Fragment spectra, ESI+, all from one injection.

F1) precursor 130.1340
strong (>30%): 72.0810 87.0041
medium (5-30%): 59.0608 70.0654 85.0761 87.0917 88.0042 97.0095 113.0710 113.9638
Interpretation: C6H16N3+; most likely C6H15N3 as [M+H]+. No structure assigned. Much of the strong signal is not assigned to this ion. RT 266 s.

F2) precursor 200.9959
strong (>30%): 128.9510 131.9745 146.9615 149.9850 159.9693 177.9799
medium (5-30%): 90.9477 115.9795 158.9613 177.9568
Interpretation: Likely inorganic or metal-containing ion. RT 501 s.

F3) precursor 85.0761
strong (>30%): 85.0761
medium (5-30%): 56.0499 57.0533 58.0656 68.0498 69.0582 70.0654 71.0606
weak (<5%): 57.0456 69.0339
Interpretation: C4H9N2+; most likely C4H8N2 as [M+H]+. No structure assigned. RT 260 s.
Assigned peaks: 56.0499 = C3H6N+; 57.0456 = C2H5N2+; 58.0656 = C3H8N+; 68.0498 = C4H6N+; 71.0606 = C3H7N2+; 85.0761 = C4H9N2+ (precursor)

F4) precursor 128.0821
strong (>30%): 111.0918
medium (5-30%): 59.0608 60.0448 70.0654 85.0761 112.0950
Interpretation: Best ion formula, uncertain: C5H10N3O+. Much of the strong signal is not assigned to this ion. RT 459 s.

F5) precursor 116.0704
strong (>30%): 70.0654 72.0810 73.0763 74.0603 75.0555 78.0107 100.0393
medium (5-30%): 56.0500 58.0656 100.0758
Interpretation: Composition C5H10NO2+; not identified further. RT 359 s.
Assigned peaks: 56.0500 = C3H6N+; 58.0656 = C3H8N+; 70.0654 = C4H8N+; 72.0810 = C4H10N+; 74.0603 = C3H8NO+; 100.0393 = C4H6NO2+

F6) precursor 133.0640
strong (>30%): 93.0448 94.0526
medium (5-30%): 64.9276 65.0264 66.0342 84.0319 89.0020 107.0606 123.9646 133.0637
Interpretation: Best ion formula, uncertain: C9H9O+. This spectrum alone may not be enough to confirm it. Much of the strong signal is not assigned to this ion. RT 346 s.

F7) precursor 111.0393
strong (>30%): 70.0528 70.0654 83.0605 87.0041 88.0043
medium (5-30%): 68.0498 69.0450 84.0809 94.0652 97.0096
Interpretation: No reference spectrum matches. Formula: undetermined. RT 179 s.

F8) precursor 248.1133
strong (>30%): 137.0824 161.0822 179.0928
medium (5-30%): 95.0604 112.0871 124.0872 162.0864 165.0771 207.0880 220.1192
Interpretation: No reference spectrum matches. Ranked ion formulas (unconfirmed): C11H14N5O2+ 0.09. Neutral losses: CO to 220.1192. Fragments with one fitting formula: 137.0824 C6H9N4+, 124.0872 C6H10N3+, 112.0871 C5H10N3+, 95.0604 C5H7N2+. RT 392 s.

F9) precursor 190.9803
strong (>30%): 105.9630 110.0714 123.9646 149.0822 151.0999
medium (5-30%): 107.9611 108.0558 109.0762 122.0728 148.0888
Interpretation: Likely inorganic or metal-containing ion. This scan alone may not settle the call. RT 234 s.

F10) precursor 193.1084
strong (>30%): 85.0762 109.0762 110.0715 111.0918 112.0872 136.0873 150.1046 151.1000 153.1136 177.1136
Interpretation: Best ion formula, uncertain: C9H13N4O+. This spectrum alone may not be enough to confirm it. RT 406 s.
Assigned peaks: 85.0762 = C4H9N2+; 109.0762 = C6H9N2+; 110.0715 = C5H8N3+; 111.0918 = C6H11N2+; 112.0872 = C5H10N3+; 136.0873 = C7H10N3+

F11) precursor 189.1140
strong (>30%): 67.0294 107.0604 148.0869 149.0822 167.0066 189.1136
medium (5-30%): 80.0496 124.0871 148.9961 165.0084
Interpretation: Best ion formula, uncertain: C10H13N4+. This scan alone may not settle the call. RT 435 s.
Assigned peaks: 67.0294 = C3H3N2+; 80.0496 = C5H6N+; 107.0604 = C6H7N2+; 124.0871 = C6H10N3+; 148.0869 = C8H10N3+; 149.0822 = C7H9N4+; 189.1136 = C10H13N4+ (precursor)

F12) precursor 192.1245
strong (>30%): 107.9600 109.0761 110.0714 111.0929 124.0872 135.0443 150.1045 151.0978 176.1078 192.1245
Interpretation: Best ion formula, uncertain: C9H14N5+. RT 253 s.

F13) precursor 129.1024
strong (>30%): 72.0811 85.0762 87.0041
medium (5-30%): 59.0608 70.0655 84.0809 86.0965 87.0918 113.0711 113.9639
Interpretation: C6H13N2O+; most likely C6H12N2O as [M+H]+. No structure assigned. RT 177 s.
Assigned peaks: 59.0608 = C2H7N2+; 70.0655 = C4H8N+; 72.0811 = C4H10N+; 84.0809 = C5H10N+; 85.0762 = C4H9N2+; 86.0965 = C5H12N+; 87.0918 = C4H11N2+; 113.0711 = C5H9N2O+

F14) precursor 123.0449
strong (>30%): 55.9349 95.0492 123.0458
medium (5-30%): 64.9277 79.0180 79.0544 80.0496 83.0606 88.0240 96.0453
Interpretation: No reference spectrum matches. Formula: undetermined. Neutral losses: CO to 95.0492, CO2 to 79.0544. Fragments with one fitting formula: 95.0492 C6H7O+, 79.0544 C6H7+, 79.0180 C5H3O+. RT 503 s.

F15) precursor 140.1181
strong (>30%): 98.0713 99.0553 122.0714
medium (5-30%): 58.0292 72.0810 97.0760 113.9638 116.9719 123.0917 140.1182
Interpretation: C7H14N3+; most likely C7H13N3 as [M+H]+. No structure assigned. RT 255 s.
Assigned peaks: 72.0810 = C4H10N+; 97.0760 = C5H9N2+; 98.0713 = C4H8N3+; 123.0917 = C7H11N2+; 140.1182 = C7H14N3+ (precursor)

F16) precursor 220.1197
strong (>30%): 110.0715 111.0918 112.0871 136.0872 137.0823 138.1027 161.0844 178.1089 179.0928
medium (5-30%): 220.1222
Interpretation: Best ion formula, uncertain: C10H14N5O+. RT 395 s.
Assigned peaks: 110.0715 = C5H8N3+; 111.0918 = C6H11N2+; 112.0871 = C5H10N3+; 136.0872 = C7H10N3+; 137.0823 = C6H9N4+; 138.1027 = C7H12N3+; 178.1089 = C8H12N5+; 179.0928 = C8H11N4O+

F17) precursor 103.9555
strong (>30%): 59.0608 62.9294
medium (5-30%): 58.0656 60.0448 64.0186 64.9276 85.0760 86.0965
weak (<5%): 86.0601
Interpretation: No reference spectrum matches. Formula: undetermined. RT 294 s.

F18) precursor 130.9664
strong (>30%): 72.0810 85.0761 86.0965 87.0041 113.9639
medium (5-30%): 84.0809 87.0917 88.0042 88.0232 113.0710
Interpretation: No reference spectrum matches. Formula: undetermined. RT 162 s.

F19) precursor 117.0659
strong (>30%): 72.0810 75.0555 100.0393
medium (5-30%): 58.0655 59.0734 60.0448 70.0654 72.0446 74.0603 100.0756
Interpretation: C4H9N2O2+; most likely C4H8N2O2 as [M+H]+. No structure assigned. RT 161 s.

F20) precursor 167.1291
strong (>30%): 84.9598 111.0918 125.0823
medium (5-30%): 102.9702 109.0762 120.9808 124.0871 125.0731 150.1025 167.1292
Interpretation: Best ion formula, uncertain: C8H15N4+. RT 211 s.
Assigned peaks: 109.0762 = C6H9N2+; 111.0918 = C6H11N2+; 124.0871 = C6H10N3+; 125.0823 = C5H9N4+; 150.1025 = C8H12N3+; 167.1292 = C8H15N4+ (precursor)

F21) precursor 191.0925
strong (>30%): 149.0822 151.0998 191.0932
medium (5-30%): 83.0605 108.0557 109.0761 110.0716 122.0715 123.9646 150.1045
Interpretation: C9H11N4O+; most likely C9H10N4O as [M+H]+. No structure assigned. RT 323 s.
Assigned peaks: 83.0605 = C4H7N2+; 108.0557 = C5H6N3+; 109.0761 = C6H9N2+; 110.0716 = C5H8N3+; 122.0715 = C6H8N3+; 149.0822 = C7H9N4+; 191.0932 = C9H11N4O+ (precursor)

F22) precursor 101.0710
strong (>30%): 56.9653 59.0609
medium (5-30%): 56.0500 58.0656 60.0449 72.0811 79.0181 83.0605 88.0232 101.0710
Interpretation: C4H9N2O+; most likely C4H8N2O as [M+H]+. No structure assigned. RT 177 s.
Candidates for C4H8N2O [M+H]+, with the chance of each: N-(1-aminoethenyl)acetamide, C=C(N)NC(C)=O, p=9%; N-(methyliminomethyl)acetamide, CN=CNC(C)=O, p=7%; other, p=84%
Assigned peaks: 56.0500 = C3H6N+; 58.0656 = C3H8N+; 59.0609 = C2H7N2+; 60.0449 = C2H6NO+; 83.0605 = C4H7N2+; 101.0710 = C4H9N2O+ (precursor)

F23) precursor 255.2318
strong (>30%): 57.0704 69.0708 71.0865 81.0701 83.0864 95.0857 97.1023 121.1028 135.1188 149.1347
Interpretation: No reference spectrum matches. Formula: undetermined. Fragments with one fitting formula: 95.0857 C7H11+, 81.0701 C6H9+, 57.0704 C4H9+. RT 176 s.

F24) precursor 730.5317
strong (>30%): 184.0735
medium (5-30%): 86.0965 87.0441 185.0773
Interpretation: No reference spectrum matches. Formula: undetermined. Fragments with one fitting formula: 87.0441 C4H7O2+, 86.0965 C5H12N+. RT 257 s.

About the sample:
Acquired on: Q-Exactive
Method: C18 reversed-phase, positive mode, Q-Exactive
Run type: blank
Data set: Mouse Blood Metabolites
Repository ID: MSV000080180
